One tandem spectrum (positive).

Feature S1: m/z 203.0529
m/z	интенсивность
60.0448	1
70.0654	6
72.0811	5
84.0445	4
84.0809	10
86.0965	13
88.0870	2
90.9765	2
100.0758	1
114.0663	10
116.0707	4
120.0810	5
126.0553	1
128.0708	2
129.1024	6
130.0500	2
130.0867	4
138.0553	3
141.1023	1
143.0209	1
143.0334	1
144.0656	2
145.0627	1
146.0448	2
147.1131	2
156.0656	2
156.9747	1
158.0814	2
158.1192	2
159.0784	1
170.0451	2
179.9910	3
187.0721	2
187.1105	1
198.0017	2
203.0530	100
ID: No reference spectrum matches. No confident formula. Precursor loses C2H4O2 to 143.0334. By mass alone: 130.0500 C5H8NO3+, 84.0445 C4H6NO+, 60.0448 C2H6NO+. Often a marker: 84.0445 (glutamate or glutamine fragment); isomers are possible. Eluted at 19 s.

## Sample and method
Source: Mus musculus
Mass spectrometer: Q-Exactive
Preparation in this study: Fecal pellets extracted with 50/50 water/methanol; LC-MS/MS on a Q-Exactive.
Genotype: LDLR knockout
Treatment: intermittent hypoxia (IHH)
Setting: In chamber
Extract: 50/50 water/methanol
Material: feces
Latitude and longitude as deposited: 32.84 N, 117.26 W
Time: collection 1
Medium: high-fat diet
Cage: 10
Dose: 4 weeks
Title: Mouse Fecal Metabolites
